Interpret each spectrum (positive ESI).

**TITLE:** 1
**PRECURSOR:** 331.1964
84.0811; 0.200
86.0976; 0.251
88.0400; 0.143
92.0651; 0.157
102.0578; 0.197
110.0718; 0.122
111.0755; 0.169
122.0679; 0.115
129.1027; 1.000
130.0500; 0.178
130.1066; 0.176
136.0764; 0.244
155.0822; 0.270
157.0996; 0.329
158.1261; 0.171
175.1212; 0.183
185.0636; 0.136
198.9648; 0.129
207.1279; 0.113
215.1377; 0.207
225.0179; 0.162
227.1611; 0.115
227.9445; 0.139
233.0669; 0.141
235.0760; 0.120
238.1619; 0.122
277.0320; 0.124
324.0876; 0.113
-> Ion formula probably C14H27N4O5+. This scan alone may not settle the call. Retention 88 s.

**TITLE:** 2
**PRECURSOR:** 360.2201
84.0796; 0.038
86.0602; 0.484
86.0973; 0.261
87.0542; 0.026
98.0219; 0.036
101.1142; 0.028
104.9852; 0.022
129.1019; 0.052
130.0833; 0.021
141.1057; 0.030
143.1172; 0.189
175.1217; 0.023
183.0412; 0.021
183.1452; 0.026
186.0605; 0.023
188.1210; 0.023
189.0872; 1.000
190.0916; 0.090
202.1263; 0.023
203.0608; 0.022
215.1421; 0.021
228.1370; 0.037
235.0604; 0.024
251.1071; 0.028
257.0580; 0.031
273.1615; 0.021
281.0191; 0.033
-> Small ions: 86.0973 C5H12N+, 86.0602 C4H8NO+. Retention 89 s.

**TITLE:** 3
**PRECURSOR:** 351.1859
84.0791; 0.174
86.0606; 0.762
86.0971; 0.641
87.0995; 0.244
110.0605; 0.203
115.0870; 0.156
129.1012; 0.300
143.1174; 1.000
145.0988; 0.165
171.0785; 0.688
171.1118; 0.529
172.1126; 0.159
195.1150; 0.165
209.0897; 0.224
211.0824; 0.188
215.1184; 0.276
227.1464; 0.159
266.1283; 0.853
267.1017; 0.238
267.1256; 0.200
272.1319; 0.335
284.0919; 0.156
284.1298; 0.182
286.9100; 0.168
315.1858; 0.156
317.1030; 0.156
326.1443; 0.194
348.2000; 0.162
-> Ion formula probably C19H28ClN2O2+. This scan alone may not settle the call. Retention 97 s.

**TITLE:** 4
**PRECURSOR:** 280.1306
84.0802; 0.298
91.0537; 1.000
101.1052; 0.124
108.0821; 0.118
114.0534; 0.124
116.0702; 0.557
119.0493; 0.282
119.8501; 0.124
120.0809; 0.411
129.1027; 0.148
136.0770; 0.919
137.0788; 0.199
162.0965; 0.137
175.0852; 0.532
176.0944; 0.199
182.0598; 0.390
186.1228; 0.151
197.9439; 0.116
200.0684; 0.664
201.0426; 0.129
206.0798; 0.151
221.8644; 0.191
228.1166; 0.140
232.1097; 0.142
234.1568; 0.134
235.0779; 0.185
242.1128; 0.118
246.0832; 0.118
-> Ion formula probably C13H18N3O4+. This scan alone may not settle the call. Retention 102 s.

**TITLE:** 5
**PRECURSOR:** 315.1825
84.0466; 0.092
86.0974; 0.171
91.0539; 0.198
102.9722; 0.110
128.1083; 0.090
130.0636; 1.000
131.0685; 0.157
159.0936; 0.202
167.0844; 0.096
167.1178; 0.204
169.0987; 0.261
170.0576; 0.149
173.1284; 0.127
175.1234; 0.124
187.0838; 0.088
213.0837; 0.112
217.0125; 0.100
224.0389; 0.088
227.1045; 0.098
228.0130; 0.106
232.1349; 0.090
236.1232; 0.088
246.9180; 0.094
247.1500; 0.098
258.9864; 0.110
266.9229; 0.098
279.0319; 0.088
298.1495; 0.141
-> Ion formula probably C17H23N4O2+. This scan alone may not settle the call. Some main peaks are unassigned, so the spectrum may be mixed. Retention 102 s.

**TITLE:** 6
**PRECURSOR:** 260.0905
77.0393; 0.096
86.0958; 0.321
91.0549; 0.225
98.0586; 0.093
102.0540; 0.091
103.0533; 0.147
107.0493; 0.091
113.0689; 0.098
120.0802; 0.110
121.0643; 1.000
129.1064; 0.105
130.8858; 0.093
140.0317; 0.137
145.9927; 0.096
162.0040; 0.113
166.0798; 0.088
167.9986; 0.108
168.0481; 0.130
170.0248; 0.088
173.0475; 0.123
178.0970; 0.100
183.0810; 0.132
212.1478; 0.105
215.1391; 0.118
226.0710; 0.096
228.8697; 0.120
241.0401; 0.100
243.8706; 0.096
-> Ion C14H14NO4+, likely [M+H]+ of C14H13NO4; structure open. This scan alone may not settle the call. Estimated probability 0.79. Retention 106 s.
Peak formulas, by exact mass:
- 77.0393 = C6H5+
- 91.0549 = C7H7+
- 102.0540 = C4H8NO2+
- 103.0533 = C8H7+
- 107.0493 = C7H7O+
- 120.0802 = C8H10N+
- 121.0643 = C8H9O+
- 173.0475 = C10H7NO2+•
- 183.0810 = C13H11O+ loss of CH3NO3

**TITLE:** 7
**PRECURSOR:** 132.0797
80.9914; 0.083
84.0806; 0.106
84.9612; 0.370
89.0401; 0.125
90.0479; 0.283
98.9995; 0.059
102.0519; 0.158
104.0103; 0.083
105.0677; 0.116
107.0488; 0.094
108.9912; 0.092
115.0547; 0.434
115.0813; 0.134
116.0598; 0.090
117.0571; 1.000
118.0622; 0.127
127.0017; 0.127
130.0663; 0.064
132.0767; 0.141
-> Precursor loses HCN to 105.0677. Small ions: 115.0547 C9H7+, 84.0806 C5H10N+. Retention 119 s.

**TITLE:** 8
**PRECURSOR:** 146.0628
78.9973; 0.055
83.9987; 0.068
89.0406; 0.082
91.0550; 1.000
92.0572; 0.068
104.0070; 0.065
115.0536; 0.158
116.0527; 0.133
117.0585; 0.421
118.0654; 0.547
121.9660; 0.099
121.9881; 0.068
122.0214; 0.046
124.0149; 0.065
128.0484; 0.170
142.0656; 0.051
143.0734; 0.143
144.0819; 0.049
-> Ion formula probably C6H12NOS+. This spectrum alone may not be enough to confirm it. Some main peaks are unassigned, so the spectrum may be mixed. Retention 125 s.

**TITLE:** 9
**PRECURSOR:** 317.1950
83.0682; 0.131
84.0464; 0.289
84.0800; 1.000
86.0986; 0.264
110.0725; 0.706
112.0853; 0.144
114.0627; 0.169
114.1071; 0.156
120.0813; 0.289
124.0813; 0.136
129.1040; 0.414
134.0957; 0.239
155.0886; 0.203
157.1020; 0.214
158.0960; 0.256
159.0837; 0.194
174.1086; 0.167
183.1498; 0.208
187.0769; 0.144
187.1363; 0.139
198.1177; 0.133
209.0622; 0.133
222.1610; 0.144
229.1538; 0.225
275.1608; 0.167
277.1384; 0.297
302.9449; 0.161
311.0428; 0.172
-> Small ions: 158.0960 C11H12N+, 157.1020 C12H13+, 134.0957 C9H12N+, 120.0813 C8H10N+, 84.0800 C5H10N+. Retention 131 s.

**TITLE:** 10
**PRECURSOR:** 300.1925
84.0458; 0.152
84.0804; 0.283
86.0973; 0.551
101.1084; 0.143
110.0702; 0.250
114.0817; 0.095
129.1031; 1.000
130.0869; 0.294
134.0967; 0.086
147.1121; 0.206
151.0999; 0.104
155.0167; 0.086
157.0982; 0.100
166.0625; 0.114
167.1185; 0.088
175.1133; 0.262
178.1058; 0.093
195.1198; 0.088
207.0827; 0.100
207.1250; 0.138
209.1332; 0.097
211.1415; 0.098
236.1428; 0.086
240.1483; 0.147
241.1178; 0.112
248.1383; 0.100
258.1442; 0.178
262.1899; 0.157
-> Ion formula probably C14H26N3O4+. This scan alone may not settle the call. Estimated probability 0.73. Retention 133 s.
Peak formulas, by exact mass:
- 84.0804 = C5H10N+
- 86.0973 = C5H12N+
- 129.1031 = C6H13N2O+
- 130.0869 = C6H12NO2+
- 134.0967 = C9H12N+
- 147.1121 = C6H15N2O2+
- 151.0999 = C9H13NO+•
- 166.0625 = C9H10O3+•
- 167.1185 = C9H15N2O+
- 207.1250 = C12H17NO2+•
- 241.1178 = C11H17N2O4+ loss of C3H9N
- 248.1383 = C13H18N3O2+ loss of CH8O2
- 258.1442 = C11H20N3O4+ loss of C3H6
Structure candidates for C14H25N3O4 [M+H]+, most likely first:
- Leu-Ala-Pro, CC(C)CC(N)C(=O)NC(C)C(=O)N1CCCC1C(=O)O 0.20
- Ile-Ala-Pro, CCC(C)C(N)C(=O)NC(C)C(=O)N1CCCC1C(=O)O 0.09
- Ala-Leu-Pro, CC(C)CC(NC(=O)C(C)N)C(=O)N1CCCC1C(=O)O 0.09
- Ala-Ile-Pro, CCC(C)C(NC(=O)C(C)N)C(=O)N1CCCC1C(=O)O 0.07
- something else 0.55

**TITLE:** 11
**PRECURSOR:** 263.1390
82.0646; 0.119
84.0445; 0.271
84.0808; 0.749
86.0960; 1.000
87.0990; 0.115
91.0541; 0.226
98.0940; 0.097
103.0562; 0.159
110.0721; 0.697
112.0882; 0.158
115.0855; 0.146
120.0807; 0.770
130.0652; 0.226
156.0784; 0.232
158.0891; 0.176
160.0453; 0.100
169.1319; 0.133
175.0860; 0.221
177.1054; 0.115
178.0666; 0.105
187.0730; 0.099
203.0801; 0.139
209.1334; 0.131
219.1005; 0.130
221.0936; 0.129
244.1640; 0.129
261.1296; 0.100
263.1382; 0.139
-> Ion formula probably C14H19N2O3+. Estimated probability 0.88. Retention 139 s.
Peak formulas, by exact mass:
- 82.0646 = C5H8N+
- 84.0445 = C4H6NO+
- 84.0808 = C5H10N+
- 86.0960 = C5H12N+
- 91.0541 = C7H7+
- 120.0807 = C8H10N+
- 130.0652 = C9H8N+
- 175.0860 = C10H11N2O+ loss of C4H8O2
- 219.1005 = C13H15O3+ loss of CH4N2
- 263.1382 = C14H19N2O3+ (precursor)

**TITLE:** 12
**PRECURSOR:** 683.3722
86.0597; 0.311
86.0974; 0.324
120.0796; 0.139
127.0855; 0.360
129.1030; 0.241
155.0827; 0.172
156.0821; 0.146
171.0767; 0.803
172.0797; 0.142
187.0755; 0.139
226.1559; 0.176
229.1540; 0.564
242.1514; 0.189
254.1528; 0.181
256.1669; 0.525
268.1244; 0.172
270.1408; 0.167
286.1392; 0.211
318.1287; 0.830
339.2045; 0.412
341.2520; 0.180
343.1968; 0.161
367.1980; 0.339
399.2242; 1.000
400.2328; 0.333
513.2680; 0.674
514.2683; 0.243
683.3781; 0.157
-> Small ions: 129.1030 C6H13N2O+, 86.0974 C5H12N+, 86.0597 C4H8NO+. Retention 145 s.

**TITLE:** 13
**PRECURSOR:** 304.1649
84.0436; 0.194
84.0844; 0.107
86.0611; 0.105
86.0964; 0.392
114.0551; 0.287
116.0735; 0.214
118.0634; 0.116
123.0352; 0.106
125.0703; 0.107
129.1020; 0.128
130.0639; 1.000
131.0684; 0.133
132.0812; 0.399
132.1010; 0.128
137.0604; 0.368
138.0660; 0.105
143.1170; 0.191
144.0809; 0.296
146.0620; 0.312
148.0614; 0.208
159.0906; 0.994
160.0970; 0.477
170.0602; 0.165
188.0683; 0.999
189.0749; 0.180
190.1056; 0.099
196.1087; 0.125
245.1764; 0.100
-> Ion C16H22N3O3+, likely [M+H]+ of C16H21N3O3; structure open. Retention 149 s.

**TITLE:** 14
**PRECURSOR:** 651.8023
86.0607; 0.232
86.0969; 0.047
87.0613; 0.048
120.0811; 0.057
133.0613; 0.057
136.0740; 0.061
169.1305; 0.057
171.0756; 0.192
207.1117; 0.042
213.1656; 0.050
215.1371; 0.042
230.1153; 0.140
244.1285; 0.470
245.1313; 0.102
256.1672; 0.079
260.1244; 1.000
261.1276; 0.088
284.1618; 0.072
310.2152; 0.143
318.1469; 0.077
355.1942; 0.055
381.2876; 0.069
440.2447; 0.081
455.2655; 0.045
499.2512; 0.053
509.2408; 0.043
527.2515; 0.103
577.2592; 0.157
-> Small ions: 171.0756 C7H11N2O3+, 120.0811 C8H10N+, 86.0607 C4H8NO+. Retention 151 s.

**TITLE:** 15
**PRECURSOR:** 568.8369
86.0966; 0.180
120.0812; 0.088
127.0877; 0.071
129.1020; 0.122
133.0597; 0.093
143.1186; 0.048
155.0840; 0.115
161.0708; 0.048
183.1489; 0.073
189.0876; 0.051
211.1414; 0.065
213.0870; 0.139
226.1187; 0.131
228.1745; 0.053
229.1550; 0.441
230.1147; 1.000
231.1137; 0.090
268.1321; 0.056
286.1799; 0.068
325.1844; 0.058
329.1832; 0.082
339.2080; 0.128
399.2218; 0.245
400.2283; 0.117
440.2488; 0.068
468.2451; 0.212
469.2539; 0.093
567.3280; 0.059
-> Small ions: 120.0812 C8H10N+, 86.0966 C5H12N+. Retention 153 s.

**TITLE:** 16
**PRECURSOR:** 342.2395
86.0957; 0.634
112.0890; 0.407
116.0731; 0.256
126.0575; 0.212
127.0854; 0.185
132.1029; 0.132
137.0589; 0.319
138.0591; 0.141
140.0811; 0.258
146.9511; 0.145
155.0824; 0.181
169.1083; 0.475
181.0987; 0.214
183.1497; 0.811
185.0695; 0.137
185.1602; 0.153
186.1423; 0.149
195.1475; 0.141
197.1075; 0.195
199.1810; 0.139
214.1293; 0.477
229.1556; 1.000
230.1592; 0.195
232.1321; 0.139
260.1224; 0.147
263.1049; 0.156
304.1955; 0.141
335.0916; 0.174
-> Ion C17H32N3O4+, likely [M+H]+ of C17H31N3O4; structure open. Retention 154 s.

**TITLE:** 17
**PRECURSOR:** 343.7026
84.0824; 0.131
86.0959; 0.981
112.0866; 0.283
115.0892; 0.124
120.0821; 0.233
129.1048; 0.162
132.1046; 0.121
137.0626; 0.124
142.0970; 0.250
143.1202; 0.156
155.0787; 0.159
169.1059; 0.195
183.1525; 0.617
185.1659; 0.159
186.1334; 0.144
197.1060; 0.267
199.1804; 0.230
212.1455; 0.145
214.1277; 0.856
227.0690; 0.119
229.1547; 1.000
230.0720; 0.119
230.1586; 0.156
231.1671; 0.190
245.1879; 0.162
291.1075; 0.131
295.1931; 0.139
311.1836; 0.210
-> Small ions: 142.0970 C6H12N3O+, 112.0866 C5H10N3+, 86.0959 C5H12N+. Retention 155 s.

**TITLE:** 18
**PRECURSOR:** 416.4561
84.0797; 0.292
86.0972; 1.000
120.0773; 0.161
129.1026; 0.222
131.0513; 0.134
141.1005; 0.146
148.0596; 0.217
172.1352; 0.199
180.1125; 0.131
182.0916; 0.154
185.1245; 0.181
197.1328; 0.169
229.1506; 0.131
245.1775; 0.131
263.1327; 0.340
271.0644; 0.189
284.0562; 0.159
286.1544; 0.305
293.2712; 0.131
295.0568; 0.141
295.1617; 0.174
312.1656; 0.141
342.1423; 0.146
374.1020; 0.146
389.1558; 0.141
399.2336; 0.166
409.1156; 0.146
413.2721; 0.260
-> Small ions: 129.1026 C6H13N2O+, 86.0972 C5H12N+. Retention 157 s.

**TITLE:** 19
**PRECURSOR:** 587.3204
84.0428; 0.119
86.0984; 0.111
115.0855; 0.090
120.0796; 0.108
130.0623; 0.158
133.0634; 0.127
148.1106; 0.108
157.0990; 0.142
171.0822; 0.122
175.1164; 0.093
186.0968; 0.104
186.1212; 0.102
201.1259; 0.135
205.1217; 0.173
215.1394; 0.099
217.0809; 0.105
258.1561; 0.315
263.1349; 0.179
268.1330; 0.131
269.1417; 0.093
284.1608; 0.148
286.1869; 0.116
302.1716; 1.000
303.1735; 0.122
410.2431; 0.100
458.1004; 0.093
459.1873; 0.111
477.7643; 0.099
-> Ion C29H43N6O7+, likely [M+H]+ of C29H42N6O7; structure open. This scan alone may not settle the call. Estimated probability 0.79. Retention 160 s.
Peak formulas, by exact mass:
- 133.0634 = C7H7N3+•
- 201.1259 = C12H15N3+•
- 205.1217 = C13H17O2+
- 215.1394 = C10H19N2O3+
- 258.1561 = C10H20N5O3+
- 263.1349 = C9H19N4O5+
- 268.1330 = C17H18NO2+
- 284.1608 = C13H22N3O4+
- 286.1869 = C12H24N5O3+
- 302.1716 = C13H24N3O5+
- 410.2431 = C24H32N3O3+
- 459.1873 = C22H27N4O7+

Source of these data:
Acquired on: maXis
Preparation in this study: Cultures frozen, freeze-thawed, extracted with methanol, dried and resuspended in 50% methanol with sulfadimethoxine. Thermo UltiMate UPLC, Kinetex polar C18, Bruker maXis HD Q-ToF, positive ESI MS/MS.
Sample metadata: time: 72 h anaerobic incubation; medium: fecal culture medium with bile salts; run type: medium control; strain: Veillonella sp. 3_1_44; extract: methanol; method: polar C18 reverse phase, positive ESI, maXis Q-ToF
Study: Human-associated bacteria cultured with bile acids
